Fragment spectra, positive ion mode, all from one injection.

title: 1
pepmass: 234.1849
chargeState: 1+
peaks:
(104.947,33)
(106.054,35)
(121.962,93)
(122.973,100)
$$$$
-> Ion formula probably C15H24NO+. Much of the strong signal is not assigned to this ion. It comes off at 80.7 min. CE 35.

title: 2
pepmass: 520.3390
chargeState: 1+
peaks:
(183.992,100) C7H5O4P+•
(272.172,4)
(321.084,7)
(394.922,8)
(434.206,3)
(502.364,71)
$$$$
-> Ion formula probably C26H51NO7P+. A better scan would help confirm this. Confidence 0.73. The spectrum may be mixed. It comes off at 80.9 min. CE 35.

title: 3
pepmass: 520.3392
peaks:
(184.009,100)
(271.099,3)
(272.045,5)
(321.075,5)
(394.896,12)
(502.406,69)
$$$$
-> Ion formula probably C26H51NO7P+. A better scan would help confirm this. Much of the strong signal is not assigned to this ion. It comes off at 81.0 min. CE 35.

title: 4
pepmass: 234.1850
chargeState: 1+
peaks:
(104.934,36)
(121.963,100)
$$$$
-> Ion formula probably C15H24NO+. Much of the strong signal is not assigned to this ion. It comes off at 81.0 min. CE 35.

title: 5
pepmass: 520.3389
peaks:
(184.060,100) C8H10NO4+
(271.114,4)
(272.023,8)
(321.066,5)
(394.837,4)
(502.415,63)
$$$$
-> Tentatively the lipid LPC 18:2 (C26H51NO7P, [M]+). Confidence 0.55. The spectrum may be mixed. It comes off at 81.0 min. CE 35.

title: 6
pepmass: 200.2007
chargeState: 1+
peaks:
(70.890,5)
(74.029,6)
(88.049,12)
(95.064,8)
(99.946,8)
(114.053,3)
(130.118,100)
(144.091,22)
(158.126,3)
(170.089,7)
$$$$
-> Ion formula probably C12H26NO+. Much of the strong signal is not assigned to this ion. It comes off at 81.2 min. CE 35.

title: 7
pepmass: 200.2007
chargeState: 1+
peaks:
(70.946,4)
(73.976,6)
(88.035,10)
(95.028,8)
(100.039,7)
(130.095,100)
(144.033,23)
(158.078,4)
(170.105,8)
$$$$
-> Ion formula probably C12H26NO+. Much of the strong signal is not assigned to this ion. It comes off at 81.2 min. CE 35.

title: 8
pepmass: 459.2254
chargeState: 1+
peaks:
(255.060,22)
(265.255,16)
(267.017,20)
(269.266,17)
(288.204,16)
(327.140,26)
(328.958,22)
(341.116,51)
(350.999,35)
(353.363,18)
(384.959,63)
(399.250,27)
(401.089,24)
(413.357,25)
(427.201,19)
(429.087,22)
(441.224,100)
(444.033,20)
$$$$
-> Precursor loses CH4O to 427.201. It comes off at 81.4 min. CE 35.

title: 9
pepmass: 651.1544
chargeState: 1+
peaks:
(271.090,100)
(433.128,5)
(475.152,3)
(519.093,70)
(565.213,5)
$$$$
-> Ranked ion formulas (unconfirmed): C23H32N4O16P+ (score 0.11, explains 78%). It comes off at 81.4 min. CE 35.

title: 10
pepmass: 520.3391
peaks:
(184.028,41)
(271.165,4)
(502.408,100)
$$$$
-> Ion formula probably C26H51NO7P+. A better scan would help confirm this. Much of the strong signal is not assigned to this ion. It comes off at 81.5 min. CE 35.

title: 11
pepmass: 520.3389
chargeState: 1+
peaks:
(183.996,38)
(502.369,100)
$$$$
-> Ion formula probably C26H51NO7P+. A better scan would help confirm this. Much of the strong signal is not assigned to this ion. It comes off at 81.5 min. CE 35.

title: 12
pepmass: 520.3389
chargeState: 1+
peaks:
(183.992,34) C7H5O4P+•
(185.028,6)
(503.314,100) C26H48O7P+
$$$$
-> Ion formula probably C26H51NO7P+. A better scan would help confirm this. Confidence 0.78. It comes off at 81.6 min. CE 35.

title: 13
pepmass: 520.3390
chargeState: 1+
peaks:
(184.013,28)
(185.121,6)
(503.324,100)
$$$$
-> Ion formula probably C26H51NO7P+. A better scan would help confirm this. Much of the strong signal is not assigned to this ion. It comes off at 81.6 min. CE 35.

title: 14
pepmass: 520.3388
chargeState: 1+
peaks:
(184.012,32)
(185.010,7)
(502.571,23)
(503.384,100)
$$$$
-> Ion formula probably C26H51NO7P+. A better scan would help confirm this. Much of the strong signal is not assigned to this ion. It comes off at 81.6 min. CE 35.

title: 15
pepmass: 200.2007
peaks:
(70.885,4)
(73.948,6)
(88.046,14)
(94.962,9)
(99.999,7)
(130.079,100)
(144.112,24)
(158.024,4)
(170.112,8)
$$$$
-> Ion formula probably C12H26NO+. Much of the strong signal is not assigned to this ion. It comes off at 81.6 min. CE 35.

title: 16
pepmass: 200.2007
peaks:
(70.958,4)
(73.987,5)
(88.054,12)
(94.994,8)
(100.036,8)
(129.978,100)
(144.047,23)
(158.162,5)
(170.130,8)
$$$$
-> Ion formula probably C12H26NO+. Much of the strong signal is not assigned to this ion. It comes off at 81.7 min. CE 35.

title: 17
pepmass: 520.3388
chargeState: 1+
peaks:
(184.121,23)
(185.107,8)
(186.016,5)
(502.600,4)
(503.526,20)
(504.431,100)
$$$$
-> Ion formula probably C26H51NO7P+. A better scan would help confirm this. Much of the strong signal is not assigned to this ion. It comes off at 81.7 min. CE 35.

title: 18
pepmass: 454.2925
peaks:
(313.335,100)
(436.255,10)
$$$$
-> Ion formula probably C21H45NO7P+. Confidence 0.53. It comes off at 81.7 min. CE 35.

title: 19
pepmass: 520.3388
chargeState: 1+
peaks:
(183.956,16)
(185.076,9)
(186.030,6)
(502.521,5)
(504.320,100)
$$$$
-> Ion formula probably C26H51NO7P+. A better scan would help confirm this. Confidence 0.83. It comes off at 81.7 min. CE 35.

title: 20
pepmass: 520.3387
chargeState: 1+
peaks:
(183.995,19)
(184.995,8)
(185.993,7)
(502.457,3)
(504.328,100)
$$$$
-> Ion formula probably C26H51NO7P+. A better scan would help confirm this. Much of the strong signal is not assigned to this ion. It comes off at 81.7 min. CE 35.

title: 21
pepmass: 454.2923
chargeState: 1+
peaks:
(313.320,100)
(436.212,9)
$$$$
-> Ion formula probably C21H45NO7P+. A better scan would help confirm this. It comes off at 81.7 min. CE 35.

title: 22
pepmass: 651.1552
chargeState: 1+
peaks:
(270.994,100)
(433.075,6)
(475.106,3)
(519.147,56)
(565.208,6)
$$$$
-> Ranked ion formulas (unconfirmed): C21H37N2O17P2+ (score 0.36, explains 89%). It comes off at 81.8 min. CE 35.

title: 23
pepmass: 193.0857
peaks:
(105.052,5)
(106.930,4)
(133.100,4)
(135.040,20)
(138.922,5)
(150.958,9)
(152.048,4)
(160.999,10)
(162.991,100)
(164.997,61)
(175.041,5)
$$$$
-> Ion formula probably C11H13O3+. A better scan would help confirm this. Much of the strong signal is not assigned to this ion. It comes off at 82.0 min. CE 35.

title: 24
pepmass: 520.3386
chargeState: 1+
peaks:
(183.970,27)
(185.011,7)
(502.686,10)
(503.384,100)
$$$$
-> Ion formula probably C26H51NO7P+. A better scan would help confirm this. Much of the strong signal is not assigned to this ion. It comes off at 82.0 min. CE 35.

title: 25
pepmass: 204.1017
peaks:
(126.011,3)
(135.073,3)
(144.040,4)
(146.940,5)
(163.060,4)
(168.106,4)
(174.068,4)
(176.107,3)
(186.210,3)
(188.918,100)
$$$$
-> Ion formula probably C12H14NO2+. Much of the strong signal is not assigned to this ion. It comes off at 82.0 min. CE 35.

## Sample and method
Listed for the study as a whole: Petroselinum crispum, blank sample
MS platform: LTQ-FT (Thermo Fisher Scientific)
Run details: cultivar: Paramount; treatment: greenhouse grown; tissue: shoot; organism: Petroselinum crispum
Project: LC-MS analysis of parsley
